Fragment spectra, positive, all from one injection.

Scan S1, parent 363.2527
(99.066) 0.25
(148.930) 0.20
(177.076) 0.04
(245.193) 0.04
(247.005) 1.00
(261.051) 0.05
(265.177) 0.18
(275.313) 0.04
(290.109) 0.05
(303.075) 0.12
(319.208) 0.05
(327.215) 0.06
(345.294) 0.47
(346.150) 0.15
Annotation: Ion formula C22H35O4+; adduct and structure open. This scan alone may not settle the call. Some main peaks are unassigned, so the spectrum may be mixed. Eluted at 2395 s.

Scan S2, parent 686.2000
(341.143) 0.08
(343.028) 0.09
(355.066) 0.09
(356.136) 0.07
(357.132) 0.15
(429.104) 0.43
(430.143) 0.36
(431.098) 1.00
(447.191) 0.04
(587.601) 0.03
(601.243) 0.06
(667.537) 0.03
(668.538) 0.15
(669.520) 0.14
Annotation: Reads as siloxane background ion. This scan alone may not settle the call. Eluted at 2396 s.

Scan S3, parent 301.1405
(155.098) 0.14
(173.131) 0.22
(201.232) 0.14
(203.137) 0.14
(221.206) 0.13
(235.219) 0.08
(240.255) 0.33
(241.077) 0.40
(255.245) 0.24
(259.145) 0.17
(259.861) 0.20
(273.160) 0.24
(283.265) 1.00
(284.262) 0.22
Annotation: Ion formula C16H22NaO4+; adduct and structure open. Another ion of the same compound would help confirm this. Some main peaks are unassigned, so the spectrum may be mixed. Eluted at 2424 s.

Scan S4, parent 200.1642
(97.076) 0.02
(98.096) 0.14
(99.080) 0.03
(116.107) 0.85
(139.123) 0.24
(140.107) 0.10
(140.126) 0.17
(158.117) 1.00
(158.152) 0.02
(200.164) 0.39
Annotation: C11H22NO2+; most likely C11H21NO2 as [M+H]+. No structure assigned. Eluted at 2446 s.
Fragment ions: 98.096 C6H12N+; 116.107 C6H14NO+; 140.107 C8H14NO+; 158.117 C8H16NO2+; 200.164 precursor

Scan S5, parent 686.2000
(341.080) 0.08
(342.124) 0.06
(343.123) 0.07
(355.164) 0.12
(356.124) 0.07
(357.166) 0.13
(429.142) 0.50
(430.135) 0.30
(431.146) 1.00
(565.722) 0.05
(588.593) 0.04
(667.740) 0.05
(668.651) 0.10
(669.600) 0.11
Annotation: Reads as siloxane background ion. This scan alone may not settle the call. Eluted at 2457 s.

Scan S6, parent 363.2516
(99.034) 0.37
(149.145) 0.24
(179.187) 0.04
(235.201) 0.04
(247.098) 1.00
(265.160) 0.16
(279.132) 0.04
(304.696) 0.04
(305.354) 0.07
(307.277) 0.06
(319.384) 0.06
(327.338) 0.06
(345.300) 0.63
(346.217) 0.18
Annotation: Ion formula C22H35O4+; adduct and structure open. This scan alone may not settle the call. Some main peaks are unassigned, so the spectrum may be mixed. Eluted at 2476 s.

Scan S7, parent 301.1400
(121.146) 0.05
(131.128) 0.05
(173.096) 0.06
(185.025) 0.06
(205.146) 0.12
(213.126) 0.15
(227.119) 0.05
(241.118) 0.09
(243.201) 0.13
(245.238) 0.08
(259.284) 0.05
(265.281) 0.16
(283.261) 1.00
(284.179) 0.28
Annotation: Ion formula C16H22NaO4+; adduct and structure open. Another ion of the same compound would help confirm this. Some main peaks are unassigned, so the spectrum may be mixed. Eluted at 2492 s.

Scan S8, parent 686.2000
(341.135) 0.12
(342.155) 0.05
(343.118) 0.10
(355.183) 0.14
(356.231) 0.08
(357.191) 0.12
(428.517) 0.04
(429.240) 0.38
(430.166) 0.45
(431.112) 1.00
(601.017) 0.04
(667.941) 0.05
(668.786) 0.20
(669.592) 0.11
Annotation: Reads as siloxane background ion. This scan alone may not settle the call. Eluted at 2521 s.

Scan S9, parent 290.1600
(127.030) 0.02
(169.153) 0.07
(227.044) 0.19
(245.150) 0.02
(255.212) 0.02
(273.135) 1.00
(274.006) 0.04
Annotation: C13H24NO6+; most likely C13H20O6 as [M+NH4]+. No structure assigned. This scan alone may not settle the call. Eluted at 2559 s.
Fragment ions: 273.135 C13H21O6+

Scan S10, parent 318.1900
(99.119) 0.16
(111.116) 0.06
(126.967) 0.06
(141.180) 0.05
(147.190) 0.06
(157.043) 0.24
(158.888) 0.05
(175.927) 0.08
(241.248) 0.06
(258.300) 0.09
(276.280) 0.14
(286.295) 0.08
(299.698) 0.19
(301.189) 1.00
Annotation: Ion formula C15H28NO6+; adduct and structure open. This scan alone may not settle the call. Eluted at 2574 s.
Fragment ions: 111.116 C8H15+

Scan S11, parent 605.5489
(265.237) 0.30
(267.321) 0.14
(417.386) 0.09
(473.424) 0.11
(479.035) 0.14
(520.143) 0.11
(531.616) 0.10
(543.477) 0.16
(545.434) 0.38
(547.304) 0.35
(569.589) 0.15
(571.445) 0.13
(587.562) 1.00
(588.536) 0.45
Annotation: Ion formula C39H73O4+; adduct and structure open. This scan alone may not settle the call. Some main peaks are unassigned, so the spectrum may be mixed. Eluted at 2579 s.

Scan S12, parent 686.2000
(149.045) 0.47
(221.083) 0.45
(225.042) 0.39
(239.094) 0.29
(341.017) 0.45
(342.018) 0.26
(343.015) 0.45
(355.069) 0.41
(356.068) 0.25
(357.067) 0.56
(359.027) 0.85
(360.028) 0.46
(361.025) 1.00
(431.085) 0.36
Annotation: Reads as siloxane background ion. Eluted at 2601 s.

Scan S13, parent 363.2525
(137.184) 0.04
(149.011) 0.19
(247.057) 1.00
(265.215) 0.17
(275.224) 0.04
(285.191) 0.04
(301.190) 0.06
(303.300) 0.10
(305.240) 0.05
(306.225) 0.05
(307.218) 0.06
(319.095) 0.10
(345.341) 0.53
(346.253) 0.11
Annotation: Ion formula C22H35O4+; adduct and structure open. This scan alone may not settle the call. Some main peaks are unassigned, so the spectrum may be mixed. Eluted at 2645 s.

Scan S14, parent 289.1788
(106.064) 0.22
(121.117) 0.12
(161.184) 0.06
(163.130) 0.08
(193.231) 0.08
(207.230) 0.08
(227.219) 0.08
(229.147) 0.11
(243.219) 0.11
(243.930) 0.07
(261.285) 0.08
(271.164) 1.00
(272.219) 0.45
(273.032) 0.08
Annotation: Ion formula C18H25O3+; adduct and structure open. Another ion of the same compound would help confirm this. Some main peaks are unassigned, so the spectrum may be mixed. Eluted at 2677 s.

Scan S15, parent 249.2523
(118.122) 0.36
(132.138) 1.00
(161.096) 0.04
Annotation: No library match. Formula: undetermined. Small ions: 132.138 C7H18NO+, 118.122 C6H16NO+. Eluted at 2703 s.

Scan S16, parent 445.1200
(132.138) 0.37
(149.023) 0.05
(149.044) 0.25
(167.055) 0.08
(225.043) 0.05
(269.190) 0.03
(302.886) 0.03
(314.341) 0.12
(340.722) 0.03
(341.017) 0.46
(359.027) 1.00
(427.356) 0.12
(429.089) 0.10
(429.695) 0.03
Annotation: Reads as siloxane background ion. Eluted at 2708 s.

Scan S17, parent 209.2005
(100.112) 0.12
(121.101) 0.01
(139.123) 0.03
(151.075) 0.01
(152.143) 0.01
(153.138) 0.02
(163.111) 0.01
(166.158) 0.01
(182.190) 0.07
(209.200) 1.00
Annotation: C13H25N2+; most likely C13H24N2 as [M+H]+. No structure assigned. Eluted at 2726 s.
Fragment ions: 100.112 C6H14N+; 121.101 C9H13+; 139.123 C8H15N2+; 152.143 C10H18N+; 153.138 C9H17N2+; 166.158 C11H20N+; 182.190 C12H24N+; 209.200 precursor

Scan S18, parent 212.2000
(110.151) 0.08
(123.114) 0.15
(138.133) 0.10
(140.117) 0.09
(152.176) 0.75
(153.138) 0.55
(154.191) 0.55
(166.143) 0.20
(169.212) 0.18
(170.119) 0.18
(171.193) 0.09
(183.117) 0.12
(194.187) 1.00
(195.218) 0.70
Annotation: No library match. Formula: undetermined. Small ions: 153.138 C9H17N2+. Eluted at 2761 s.

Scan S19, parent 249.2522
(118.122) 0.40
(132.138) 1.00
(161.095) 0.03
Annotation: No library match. Formula: undetermined. Small ions: 132.138 C7H18NO+, 118.122 C6H16NO+. Eluted at 2766 s.

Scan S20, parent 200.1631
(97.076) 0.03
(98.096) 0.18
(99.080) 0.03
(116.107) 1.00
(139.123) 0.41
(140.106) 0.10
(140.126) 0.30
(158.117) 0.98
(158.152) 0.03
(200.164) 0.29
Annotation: C11H22NO2+; most likely C11H21NO2 as [M+H]+. No structure assigned. Eluted at 2783 s.
Fragment ions: 98.096 C6H12N+; 116.107 C6H14NO+; 140.106 C8H14NO+; 158.117 C8H16NO2+; 200.164 precursor

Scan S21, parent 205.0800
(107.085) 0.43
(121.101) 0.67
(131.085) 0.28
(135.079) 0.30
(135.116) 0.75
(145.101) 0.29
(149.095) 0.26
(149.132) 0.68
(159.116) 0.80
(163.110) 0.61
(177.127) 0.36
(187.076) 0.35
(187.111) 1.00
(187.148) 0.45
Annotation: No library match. Formula: undetermined. Small ions: 145.101 C11H13+. Eluted at 2791 s.

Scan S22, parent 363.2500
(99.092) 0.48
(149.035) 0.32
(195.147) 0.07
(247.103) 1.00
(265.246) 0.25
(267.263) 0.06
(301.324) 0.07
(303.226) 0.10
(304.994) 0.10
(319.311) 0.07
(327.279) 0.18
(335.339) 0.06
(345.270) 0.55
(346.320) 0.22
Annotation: Ion formula C22H35O4+; adduct and structure open. This scan alone may not settle the call. Some main peaks are unassigned, so the spectrum may be mixed. Eluted at 2815 s.

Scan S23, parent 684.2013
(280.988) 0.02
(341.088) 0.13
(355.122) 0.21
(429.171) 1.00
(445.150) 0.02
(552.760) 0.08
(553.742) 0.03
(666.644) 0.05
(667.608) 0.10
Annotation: Reads as siloxane background ion. This scan alone may not settle the call. Eluted at 2819 s.

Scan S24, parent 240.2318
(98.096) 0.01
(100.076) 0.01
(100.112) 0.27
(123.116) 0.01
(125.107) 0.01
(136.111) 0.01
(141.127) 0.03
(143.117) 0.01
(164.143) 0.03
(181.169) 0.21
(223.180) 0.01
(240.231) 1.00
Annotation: Best ion formula, uncertain: C15H30NO+. Eluted at 2822 s.
Fragment ions: 100.112 C6H14N+; 123.116 C9H15+; 141.127 C9H17O+; 240.231 precursor

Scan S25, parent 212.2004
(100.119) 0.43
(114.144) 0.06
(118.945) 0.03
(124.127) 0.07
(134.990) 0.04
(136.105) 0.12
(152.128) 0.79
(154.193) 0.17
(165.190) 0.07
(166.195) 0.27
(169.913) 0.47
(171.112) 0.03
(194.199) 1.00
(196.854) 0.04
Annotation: Best ion formula, uncertain: C13H26NO+. Some main peaks are unassigned, so the spectrum may be mixed. Eluted at 2824 s.

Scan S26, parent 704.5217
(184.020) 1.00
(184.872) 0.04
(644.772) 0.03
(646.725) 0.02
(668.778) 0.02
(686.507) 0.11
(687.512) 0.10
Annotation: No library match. Candidate ion formulas, none certain: C38H75NO8P+ 0.31. Mass differences fit H2O to 686.507. Eluted at 2837 s.

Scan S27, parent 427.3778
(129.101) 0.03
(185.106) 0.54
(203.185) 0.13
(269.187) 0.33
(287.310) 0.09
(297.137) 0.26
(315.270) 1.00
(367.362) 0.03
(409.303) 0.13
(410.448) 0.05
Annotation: Ion formula C26H51O4+; adduct and structure open. This scan alone may not settle the call. Some main peaks are unassigned, so the spectrum may be mixed. Eluted at 2848 s.

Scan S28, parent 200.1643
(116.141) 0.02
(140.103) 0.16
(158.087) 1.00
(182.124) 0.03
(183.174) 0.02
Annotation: Ion formula C11H22NO2+; adduct and structure open. This scan alone may not settle the call. Some main peaks are unassigned, so the spectrum may be mixed. Eluted at 2849 s.

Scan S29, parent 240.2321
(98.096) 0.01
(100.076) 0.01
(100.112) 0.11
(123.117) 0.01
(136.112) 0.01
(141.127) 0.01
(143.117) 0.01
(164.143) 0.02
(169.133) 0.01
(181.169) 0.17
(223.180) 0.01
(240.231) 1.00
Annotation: Best ion formula, uncertain: C15H30NO+. Eluted at 2887 s.

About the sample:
Organism or sample type: Homo sapiens
Instrument: LTQ Orbitrap Velos
Study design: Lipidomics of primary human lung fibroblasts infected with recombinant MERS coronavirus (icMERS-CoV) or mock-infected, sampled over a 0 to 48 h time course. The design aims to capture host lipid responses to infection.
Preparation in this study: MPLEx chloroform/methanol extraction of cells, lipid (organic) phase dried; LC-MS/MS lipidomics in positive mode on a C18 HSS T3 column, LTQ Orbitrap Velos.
Time: 36 h
Material: primary lung fibroblasts
Method: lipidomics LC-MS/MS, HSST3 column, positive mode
Treatment: icMERS-CoV infection
Dataset: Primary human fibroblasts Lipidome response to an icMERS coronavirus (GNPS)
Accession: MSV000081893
